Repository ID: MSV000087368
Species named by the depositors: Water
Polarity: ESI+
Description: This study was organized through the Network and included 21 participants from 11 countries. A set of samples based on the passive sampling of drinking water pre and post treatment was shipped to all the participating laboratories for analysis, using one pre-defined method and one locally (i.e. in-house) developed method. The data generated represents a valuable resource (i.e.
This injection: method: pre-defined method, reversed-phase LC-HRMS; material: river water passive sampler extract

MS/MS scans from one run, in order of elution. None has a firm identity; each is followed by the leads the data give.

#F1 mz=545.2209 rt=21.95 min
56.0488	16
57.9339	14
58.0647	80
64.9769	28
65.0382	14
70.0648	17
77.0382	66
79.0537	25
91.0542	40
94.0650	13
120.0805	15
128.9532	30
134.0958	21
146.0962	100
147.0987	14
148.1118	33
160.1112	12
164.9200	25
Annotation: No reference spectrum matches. No formula scored well. Fragments with one fitting formula: 148.1118 C10H14N+, 146.0962 C10H12N+, 120.0805 C8H10N+, 94.0650 C6H8N+, 91.0542 C7H7+, 77.0382 C6H5+, 70.0648 C4H8N+, 65.0382 C5H5+, 58.0647 C3H8N+. Commonly read as 120.0805 (phenylalanine immonium), 91.0542 (benzyl or tropylium), 70.0648 (proline immonium), though other structures fit.

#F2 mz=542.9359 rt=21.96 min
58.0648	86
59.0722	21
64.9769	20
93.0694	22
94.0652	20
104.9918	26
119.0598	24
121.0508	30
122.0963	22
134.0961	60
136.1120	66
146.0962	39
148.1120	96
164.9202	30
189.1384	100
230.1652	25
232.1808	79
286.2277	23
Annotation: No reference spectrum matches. No formula scored well. Fragments with one fitting formula: 148.1120 C10H14N+, 146.0962 C10H12N+, 136.1120 C9H14N+, 134.0961 C9H12N+, 122.0963 C8H12N+, 94.0652 C6H8N+, 58.0648 C3H8N+.

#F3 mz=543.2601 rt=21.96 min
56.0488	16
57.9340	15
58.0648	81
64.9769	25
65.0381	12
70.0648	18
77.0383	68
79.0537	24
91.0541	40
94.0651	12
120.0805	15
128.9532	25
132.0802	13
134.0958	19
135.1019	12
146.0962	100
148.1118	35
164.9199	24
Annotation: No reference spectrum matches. No formula scored well. Fragments with one fitting formula: 148.1118 C10H14N+, 146.0962 C10H12N+, 135.1019 C6H15O3+, 120.0805 C8H10N+, 94.0651 C6H8N+, 91.0541 C7H7+, 77.0383 C6H5+, 70.0648 C4H8N+, 58.0648 C3H8N+. Commonly read as 91.0541 (benzyl or tropylium), 70.0648 (proline immonium), though other structures fit.

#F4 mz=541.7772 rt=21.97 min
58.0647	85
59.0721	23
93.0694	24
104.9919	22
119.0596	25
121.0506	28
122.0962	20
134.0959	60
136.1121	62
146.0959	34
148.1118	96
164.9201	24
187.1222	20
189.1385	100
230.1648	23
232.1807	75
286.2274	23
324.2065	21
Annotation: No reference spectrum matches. No formula scored well. Fragments with one fitting formula: 148.1118 C10H14N+, 136.1121 C9H14N+, 122.0962 C8H12N+, 58.0647 C3H8N+.

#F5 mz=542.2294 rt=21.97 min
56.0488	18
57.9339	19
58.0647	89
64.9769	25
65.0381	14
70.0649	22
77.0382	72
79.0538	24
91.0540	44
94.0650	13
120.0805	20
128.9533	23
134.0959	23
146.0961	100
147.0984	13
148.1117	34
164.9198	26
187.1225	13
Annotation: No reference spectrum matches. No formula scored well. Fragments with one fitting formula: 148.1117 C10H14N+, 146.0961 C10H12N+, 120.0805 C8H10N+, 94.0650 C6H8N+, 91.0540 C7H7+, 77.0382 C6H5+, 70.0649 C4H8N+, 58.0647 C3H8N+. Commonly read as 120.0805 (phenylalanine immonium), 91.0540 (benzyl or tropylium), 70.0649 (proline immonium), though other structures fit.

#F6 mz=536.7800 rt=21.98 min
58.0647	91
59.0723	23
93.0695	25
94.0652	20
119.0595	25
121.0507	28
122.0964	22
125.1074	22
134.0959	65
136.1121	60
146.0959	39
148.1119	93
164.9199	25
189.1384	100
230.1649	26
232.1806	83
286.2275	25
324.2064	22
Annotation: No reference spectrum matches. No formula scored well. Fragments with one fitting formula: 148.1119 C10H14N+, 136.1121 C9H14N+, 125.1074 C7H13N2+, 122.0964 C8H12N+, 94.0652 C6H8N+, 93.0695 C7H9+, 58.0647 C3H8N+.

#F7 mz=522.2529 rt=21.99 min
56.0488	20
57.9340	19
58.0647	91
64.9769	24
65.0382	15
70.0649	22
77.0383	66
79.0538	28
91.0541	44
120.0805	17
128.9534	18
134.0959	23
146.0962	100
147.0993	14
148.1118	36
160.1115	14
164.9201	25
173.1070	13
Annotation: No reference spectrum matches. No formula scored well. Fragments with one fitting formula: 173.1070 C11H13N2+, 148.1118 C10H14N+, 146.0962 C10H12N+, 120.0805 C8H10N+, 91.0541 C7H7+, 79.0538 C6H7+, 77.0383 C6H5+, 70.0649 C4H8N+, 65.0382 C5H5+, 58.0647 C3H8N+. Commonly read as 120.0805 (phenylalanine immonium), 91.0541 (benzyl or tropylium), 70.0649 (proline immonium), though other structures fit.

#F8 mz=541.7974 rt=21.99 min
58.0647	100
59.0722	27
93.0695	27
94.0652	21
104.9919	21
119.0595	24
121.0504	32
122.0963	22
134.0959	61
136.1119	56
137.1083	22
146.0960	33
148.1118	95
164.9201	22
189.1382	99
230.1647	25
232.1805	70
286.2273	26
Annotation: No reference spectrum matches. No formula scored well. Fragments with one fitting formula: 148.1118 C10H14N+, 136.1119 C9H14N+, 122.0963 C8H12N+, 94.0652 C6H8N+, 93.0695 C7H9+, 58.0647 C3H8N+.

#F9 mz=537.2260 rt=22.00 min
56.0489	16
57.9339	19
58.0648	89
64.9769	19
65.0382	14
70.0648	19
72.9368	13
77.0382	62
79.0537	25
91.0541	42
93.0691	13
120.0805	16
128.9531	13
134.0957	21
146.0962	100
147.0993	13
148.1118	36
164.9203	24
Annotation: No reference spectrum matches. No formula scored well. Fragments with one fitting formula: 148.1118 C10H14N+, 146.0962 C10H12N+, 120.0805 C8H10N+, 91.0541 C7H7+, 77.0382 C6H5+, 70.0648 C4H8N+, 65.0382 C5H5+, 58.0648 C3H8N+. Commonly read as 120.0805 (phenylalanine immonium), 91.0541 (benzyl or tropylium), 70.0648 (proline immonium), though other structures fit.

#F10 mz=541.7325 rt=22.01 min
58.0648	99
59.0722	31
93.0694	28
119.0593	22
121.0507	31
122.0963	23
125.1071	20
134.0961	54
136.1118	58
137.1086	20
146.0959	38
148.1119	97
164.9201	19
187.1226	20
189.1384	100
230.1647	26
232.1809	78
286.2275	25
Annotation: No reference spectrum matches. No formula scored well. Fragments with one fitting formula: 148.1119 C10H14N+, 136.1118 C9H14N+, 134.0961 C9H12N+, 125.1071 C7H13N2+, 122.0963 C8H12N+, 58.0648 C3H8N+.

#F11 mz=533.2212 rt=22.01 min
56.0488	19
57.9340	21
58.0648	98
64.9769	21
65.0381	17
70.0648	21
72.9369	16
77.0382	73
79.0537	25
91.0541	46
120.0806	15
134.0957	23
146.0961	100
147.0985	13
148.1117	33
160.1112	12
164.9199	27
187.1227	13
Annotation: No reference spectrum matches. No formula scored well. Fragments with one fitting formula: 146.0961 C10H12N+, 120.0806 C8H10N+, 91.0541 C7H7+, 77.0382 C6H5+, 70.0648 C4H8N+, 58.0648 C3H8N+. Commonly read as 91.0541 (benzyl or tropylium), 70.0648 (proline immonium), though other structures fit.

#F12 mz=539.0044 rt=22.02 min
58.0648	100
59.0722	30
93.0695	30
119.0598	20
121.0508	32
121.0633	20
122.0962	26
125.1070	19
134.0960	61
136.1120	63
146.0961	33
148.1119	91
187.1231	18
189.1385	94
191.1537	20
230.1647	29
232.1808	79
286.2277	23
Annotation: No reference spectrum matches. No formula scored well. Fragments with one fitting formula: 148.1119 C10H14N+, 146.0961 C10H12N+, 136.1120 C9H14N+, 125.1070 C7H13N2+, 122.0962 C8H12N+, 58.0648 C3H8N+.

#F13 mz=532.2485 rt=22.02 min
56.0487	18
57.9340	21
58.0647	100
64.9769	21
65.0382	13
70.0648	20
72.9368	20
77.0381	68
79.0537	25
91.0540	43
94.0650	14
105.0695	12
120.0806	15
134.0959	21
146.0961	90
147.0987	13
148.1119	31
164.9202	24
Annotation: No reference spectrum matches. No formula scored well. Fragments with one fitting formula: 148.1119 C10H14N+, 146.0961 C10H12N+, 120.0806 C8H10N+, 94.0650 C6H8N+, 91.0540 C7H7+, 70.0648 C4H8N+, 65.0382 C5H5+, 58.0647 C3H8N+. Commonly read as 120.0806 (phenylalanine immonium), 91.0540 (benzyl or tropylium), 70.0648 (proline immonium), though other structures fit.

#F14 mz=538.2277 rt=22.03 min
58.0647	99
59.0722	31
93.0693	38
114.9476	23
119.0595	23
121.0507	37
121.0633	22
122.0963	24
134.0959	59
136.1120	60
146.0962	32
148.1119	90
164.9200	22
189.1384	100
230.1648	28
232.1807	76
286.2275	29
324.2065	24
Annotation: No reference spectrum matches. No formula scored well. Fragments with one fitting formula: 148.1119 C10H14N+, 146.0962 C10H12N+, 136.1120 C9H14N+, 122.0963 C8H12N+, 58.0647 C3H8N+.

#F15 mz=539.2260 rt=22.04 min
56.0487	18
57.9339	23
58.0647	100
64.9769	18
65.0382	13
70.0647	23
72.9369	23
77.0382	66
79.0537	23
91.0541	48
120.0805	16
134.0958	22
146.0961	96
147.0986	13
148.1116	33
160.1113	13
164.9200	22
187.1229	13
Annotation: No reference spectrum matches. No formula scored well. Fragments with one fitting formula: 146.0961 C10H12N+, 120.0805 C8H10N+, 91.0541 C7H7+, 77.0382 C6H5+, 70.0647 C4H8N+, 65.0382 C5H5+, 58.0647 C3H8N+. Commonly read as 120.0805 (phenylalanine immonium), 91.0541 (benzyl or tropylium), 70.0647 (proline immonium), though other structures fit.

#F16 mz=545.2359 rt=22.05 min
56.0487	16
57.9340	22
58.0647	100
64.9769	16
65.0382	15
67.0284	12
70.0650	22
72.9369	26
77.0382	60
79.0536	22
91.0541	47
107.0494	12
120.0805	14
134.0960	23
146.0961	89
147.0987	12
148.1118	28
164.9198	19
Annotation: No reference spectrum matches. No formula scored well. Fragments with one fitting formula: 148.1118 C10H14N+, 146.0961 C10H12N+, 120.0805 C8H10N+, 107.0494 C7H7O+, 91.0541 C7H7+, 77.0382 C6H5+, 70.0650 C4H8N+, 65.0382 C5H5+. Commonly read as 91.0541 (benzyl or tropylium), 70.0650 (proline immonium), though other structures fit.

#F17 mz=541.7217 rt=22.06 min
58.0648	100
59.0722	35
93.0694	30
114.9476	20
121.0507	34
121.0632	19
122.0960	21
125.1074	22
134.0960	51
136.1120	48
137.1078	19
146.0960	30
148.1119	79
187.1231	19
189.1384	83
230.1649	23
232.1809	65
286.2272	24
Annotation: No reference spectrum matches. No formula scored well. Fragments with one fitting formula: 148.1119 C10H14N+, 137.1078 C8H13N2+, 136.1120 C9H14N+, 125.1074 C7H13N2+, 58.0648 C3H8N+.

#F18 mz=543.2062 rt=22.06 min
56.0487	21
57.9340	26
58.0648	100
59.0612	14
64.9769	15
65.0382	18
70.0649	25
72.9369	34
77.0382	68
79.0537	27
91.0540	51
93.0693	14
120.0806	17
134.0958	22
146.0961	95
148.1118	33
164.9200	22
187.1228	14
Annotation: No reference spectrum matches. Candidate ion formulas, none certain: C38H27N2O2+ (score 0.25, explains 58%). Fragments with one fitting formula: 148.1118 C10H14N+, 146.0961 C10H12N+, 120.0806 C8H10N+, 91.0540 C7H7+, 77.0382 C6H5+, 70.0649 C4H8N+, 65.0382 C5H5+, 58.0648 C3H8N+. Commonly read as 120.0806 (phenylalanine immonium), 91.0540 (benzyl or tropylium), 70.0649 (proline immonium), though other structures fit.

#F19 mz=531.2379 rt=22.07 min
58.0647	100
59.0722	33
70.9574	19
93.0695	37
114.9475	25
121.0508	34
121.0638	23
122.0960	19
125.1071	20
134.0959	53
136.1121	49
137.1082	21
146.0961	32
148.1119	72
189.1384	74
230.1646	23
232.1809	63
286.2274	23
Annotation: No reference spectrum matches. No formula scored well. Fragments with one fitting formula: 148.1119 C10H14N+, 136.1121 C9H14N+, 125.1071 C7H13N2+, 58.0647 C3H8N+.

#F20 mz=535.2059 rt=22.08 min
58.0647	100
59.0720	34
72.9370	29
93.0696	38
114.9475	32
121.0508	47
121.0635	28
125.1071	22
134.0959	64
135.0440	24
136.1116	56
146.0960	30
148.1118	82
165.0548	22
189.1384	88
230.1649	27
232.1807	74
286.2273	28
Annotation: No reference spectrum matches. No formula scored well. Fragments with one fitting formula: 148.1118 C10H14N+, 125.1071 C7H13N2+, 93.0696 C7H9+.

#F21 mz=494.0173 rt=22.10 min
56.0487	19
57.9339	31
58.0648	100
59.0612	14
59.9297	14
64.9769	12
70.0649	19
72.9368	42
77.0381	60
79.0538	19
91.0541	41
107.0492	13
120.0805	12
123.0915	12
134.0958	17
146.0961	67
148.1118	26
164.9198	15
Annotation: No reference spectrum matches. No formula scored well. Fragments with one fitting formula: 148.1118 C10H14N+, 146.0961 C10H12N+, 123.0915 C7H11N2+, 120.0805 C8H10N+, 107.0492 C7H7O+, 91.0541 C7H7+, 79.0538 C6H7+, 70.0649 C4H8N+, 58.0648 C3H8N+. Commonly read as 91.0541 (benzyl or tropylium), 70.0649 (proline immonium), though other structures fit.

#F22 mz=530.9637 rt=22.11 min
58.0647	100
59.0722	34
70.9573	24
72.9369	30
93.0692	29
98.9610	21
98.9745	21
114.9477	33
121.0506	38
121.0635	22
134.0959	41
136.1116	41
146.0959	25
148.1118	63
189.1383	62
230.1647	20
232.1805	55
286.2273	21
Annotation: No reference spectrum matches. No formula scored well. Fragments with one fitting formula: 148.1118 C10H14N+.

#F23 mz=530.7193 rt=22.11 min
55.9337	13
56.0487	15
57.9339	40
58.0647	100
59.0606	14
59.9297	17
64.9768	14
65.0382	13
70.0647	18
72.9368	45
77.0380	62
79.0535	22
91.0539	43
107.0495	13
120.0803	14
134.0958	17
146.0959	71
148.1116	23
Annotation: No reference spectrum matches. No formula scored well. Fragments with one fitting formula: 107.0495 C7H7O+, 91.0539 C7H7+, 65.0382 C5H5+, 59.0606 C2H7N2+. Commonly read as 91.0539 (benzyl or tropylium), though other structures fit.

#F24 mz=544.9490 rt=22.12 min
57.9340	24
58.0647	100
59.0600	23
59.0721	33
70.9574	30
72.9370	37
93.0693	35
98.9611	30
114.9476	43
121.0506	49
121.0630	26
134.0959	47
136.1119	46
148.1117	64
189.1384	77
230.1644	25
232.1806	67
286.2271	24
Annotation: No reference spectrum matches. No formula scored well. Fragments with one fitting formula: 148.1117 C10H14N+, 136.1119 C9H14N+, 59.0600 C2H7N2+, 58.0647 C3H8N+.

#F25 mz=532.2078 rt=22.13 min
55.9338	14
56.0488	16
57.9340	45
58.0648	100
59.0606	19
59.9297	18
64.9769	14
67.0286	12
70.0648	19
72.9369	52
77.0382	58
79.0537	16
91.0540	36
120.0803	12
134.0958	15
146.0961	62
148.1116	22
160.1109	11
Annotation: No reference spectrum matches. No formula scored well. Fragments with one fitting formula: 91.0540 C7H7+, 77.0382 C6H5+, 70.0648 C4H8N+, 59.0606 C2H7N2+, 58.0648 C3H8N+. Commonly read as 91.0540 (benzyl or tropylium), 70.0648 (proline immonium), though other structures fit.
